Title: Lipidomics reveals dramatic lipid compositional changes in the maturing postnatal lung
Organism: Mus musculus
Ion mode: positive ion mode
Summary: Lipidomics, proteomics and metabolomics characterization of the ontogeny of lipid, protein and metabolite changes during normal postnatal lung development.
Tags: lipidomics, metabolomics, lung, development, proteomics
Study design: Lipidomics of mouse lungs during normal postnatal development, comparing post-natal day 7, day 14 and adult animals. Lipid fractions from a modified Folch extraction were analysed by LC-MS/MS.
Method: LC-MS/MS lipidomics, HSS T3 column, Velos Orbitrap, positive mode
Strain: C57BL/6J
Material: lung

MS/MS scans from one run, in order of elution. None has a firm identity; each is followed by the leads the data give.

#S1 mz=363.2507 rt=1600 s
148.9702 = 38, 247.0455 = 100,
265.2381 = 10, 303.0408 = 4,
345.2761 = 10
Ion formula C22H35O4+; adduct and structure open. This scan alone may not settle the call. Much of the strong signal is not assigned to this ion.

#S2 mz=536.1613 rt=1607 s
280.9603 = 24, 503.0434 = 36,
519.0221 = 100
Likely siloxane background ion. This scan alone may not settle the call. Confidence 0.93.

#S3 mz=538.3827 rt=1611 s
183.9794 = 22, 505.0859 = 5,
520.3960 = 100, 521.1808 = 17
Ion formula C27H57NO7P+; adduct and structure open. This scan alone may not settle the call. Much of the strong signal is not assigned to this ion.

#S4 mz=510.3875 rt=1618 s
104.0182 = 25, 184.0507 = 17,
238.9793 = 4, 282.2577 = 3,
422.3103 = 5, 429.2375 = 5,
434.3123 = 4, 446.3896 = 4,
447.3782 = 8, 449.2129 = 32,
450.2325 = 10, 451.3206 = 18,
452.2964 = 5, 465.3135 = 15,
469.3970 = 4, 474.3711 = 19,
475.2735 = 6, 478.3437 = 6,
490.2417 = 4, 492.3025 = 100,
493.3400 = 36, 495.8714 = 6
Tentative composition C26H57NO6P+. Much of the strong signal is not assigned to this ion.

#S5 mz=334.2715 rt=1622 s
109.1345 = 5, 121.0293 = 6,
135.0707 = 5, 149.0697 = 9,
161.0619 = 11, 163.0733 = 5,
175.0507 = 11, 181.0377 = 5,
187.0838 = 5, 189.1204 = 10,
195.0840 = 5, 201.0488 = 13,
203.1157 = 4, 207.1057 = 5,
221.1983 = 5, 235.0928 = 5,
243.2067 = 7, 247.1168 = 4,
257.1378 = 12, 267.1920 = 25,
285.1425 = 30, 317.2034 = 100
Tentative composition C21H36NO2+. Much of the strong signal is not assigned to this ion.

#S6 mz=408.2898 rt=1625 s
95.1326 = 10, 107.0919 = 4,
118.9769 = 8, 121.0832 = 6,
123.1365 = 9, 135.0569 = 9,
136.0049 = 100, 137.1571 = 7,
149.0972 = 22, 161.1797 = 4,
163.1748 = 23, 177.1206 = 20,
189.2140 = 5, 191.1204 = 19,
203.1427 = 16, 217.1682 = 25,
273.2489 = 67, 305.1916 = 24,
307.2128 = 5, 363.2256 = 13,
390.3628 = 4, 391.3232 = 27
Ion formula C24H42NO2S+; adduct and structure open. This scan alone may not settle the call. Much of the strong signal is not assigned to this ion.

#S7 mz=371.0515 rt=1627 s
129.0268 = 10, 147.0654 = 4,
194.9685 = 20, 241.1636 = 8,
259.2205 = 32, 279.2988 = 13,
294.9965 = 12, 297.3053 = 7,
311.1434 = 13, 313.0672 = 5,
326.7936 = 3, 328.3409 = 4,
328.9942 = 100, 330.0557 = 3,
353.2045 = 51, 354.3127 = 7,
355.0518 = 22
Likely metal adduct ion. This scan alone may not settle the call. Confidence 0.76.

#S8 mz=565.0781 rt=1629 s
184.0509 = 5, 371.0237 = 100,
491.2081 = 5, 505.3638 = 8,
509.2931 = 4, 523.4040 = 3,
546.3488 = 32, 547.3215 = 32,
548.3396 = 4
[M+H]+ of C16H26N2O16P2; a weak lead is dTDP-D-glucose, Cc1cn(C2CC(O)C(COP(=O)(O)OP(=O)(O)OC3OC(CO)C(O)C(O)C3O)O2)c(=O)[nH]c1=O or something close to it. Confidence 0.56.
Candidates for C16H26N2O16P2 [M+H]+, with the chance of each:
dTDP-D-glucose, Cc1cn(C2CC(O)C(COP(=O)(O)OP(=O)(O)OC3OC(CO)C(O)C(O)C3O)O2)c(=O)[nH]c1=O (0.56)
none of these (0.44)
